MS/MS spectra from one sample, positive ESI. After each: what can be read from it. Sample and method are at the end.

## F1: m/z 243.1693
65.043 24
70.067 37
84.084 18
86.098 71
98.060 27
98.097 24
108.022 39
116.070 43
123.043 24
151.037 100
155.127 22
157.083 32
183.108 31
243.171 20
Small ions: 116.070 C5H10NO2+, 98.097 C6H12N+. Formula: undetermined. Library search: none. Eluted at 306 s.

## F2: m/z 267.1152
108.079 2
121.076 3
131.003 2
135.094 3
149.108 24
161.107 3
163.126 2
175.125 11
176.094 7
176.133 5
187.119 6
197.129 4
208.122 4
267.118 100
Ranked ion formulas (unconfirmed): C13H19N2O2S+ 0.29. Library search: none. Eluted at 306 s.

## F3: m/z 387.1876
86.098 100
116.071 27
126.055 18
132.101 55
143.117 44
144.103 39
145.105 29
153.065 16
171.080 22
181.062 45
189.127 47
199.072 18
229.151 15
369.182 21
C16H27N4O7+; most likely C16H26N4O7 as [M+H]+. No structure assigned. Estimated probability 0.81. Eluted at 306 s.
Peaks:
  116.071: C5H10NO2+
  126.055: C6H8NO2+
  143.117: C7H15N2O+
  144.103: C7H14NO2+
  171.080: C12H11O+
  181.062: C8H9N2O3+
  189.127: C13H17O+
  199.072: C8H11N2O4+

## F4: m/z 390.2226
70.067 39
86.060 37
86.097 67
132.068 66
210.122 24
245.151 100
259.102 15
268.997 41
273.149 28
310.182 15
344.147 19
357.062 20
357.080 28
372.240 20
Small ions: 86.097 C5H12N+, 86.060 C4H8NO+. Ranked ion formulas (unconfirmed): C17H32N3O7+ 0.30. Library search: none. Eluted at 309 s.

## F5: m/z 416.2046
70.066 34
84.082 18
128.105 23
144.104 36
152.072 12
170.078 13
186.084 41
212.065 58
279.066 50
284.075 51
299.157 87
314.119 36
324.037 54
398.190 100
Small ions: 84.082 C5H10N+, 70.066 C4H8N+. Formula: undetermined. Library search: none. Eluted at 309 s.

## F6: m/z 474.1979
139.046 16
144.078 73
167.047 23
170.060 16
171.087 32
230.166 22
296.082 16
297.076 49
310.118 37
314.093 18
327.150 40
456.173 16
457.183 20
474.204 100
Formula: undetermined. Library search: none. Eluted at 309 s.

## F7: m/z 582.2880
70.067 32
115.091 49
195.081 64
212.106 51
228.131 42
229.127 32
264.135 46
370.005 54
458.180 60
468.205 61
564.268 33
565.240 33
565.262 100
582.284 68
Losses from the precursor: NH3 to 565.262. Formula: undetermined. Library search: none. Eluted at 309 s.

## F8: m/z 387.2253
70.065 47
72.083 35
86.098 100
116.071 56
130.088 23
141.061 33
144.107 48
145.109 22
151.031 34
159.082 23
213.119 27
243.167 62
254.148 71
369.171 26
Small ions: 116.071 C5H10NO2+, 70.065 C4H8N+. Formula: undetermined. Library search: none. Eluted at 311 s.

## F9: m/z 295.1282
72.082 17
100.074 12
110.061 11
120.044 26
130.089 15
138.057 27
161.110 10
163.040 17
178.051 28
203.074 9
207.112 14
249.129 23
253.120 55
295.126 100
Losses from the precursor: C2H2O to 253.120. Small ions: 110.061 C6H8NO+, 72.082 C4H10N+. Formula: undetermined. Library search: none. Eluted at 312 s.

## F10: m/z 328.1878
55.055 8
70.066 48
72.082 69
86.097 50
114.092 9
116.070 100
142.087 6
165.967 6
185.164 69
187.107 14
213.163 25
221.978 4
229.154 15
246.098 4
Small ions: 142.087 C7H12NO2+, 116.070 C5H10NO2+, 114.092 C6H12NO+, 86.097 C5H12N+, 72.082 C4H10N+, 70.066 C4H8N+, 55.055 C4H7+. Formula: undetermined. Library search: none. Eluted at 312 s.

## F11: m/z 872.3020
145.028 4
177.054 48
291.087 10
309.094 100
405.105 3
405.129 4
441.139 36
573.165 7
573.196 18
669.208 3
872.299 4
C35H54NO24+; most likely C35H50O24 as [M+NH4]+. No structure assigned. Eluted at 313 s.

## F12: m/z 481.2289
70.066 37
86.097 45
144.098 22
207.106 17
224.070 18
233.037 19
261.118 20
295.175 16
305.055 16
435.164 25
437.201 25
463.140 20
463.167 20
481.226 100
Small ions: 86.097 C5H12N+, 70.066 C4H8N+. Formula: undetermined. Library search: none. Eluted at 314 s.

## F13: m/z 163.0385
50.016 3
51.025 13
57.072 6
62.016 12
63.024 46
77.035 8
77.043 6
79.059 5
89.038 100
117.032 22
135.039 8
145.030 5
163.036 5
Losses from the precursor: CH2O2 to 117.032, C2H2O3 to 89.038. Formula: undetermined. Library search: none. Eluted at 314 s.

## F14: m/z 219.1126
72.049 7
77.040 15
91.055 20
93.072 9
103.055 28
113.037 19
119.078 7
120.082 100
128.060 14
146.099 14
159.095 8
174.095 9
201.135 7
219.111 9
Ion formula C12H15N2O2+; adduct and structure open. This scan alone may not settle the call. Some main peaks are unassigned, so the spectrum may be mixed. Eluted at 314 s.

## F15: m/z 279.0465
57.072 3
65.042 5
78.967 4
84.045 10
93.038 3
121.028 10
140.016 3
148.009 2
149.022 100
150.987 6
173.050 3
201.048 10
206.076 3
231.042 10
Losses from the precursor: CH4S to 231.042. Ranked ion formulas (unconfirmed): C9H15N2O4S2+ 0.19. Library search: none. Eluted at 315 s.

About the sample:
Source given for the study: vinegar
MS platform: Agilent 5977B,  TripleTOF5600
Run details: material: commercial vinegar
Dataset: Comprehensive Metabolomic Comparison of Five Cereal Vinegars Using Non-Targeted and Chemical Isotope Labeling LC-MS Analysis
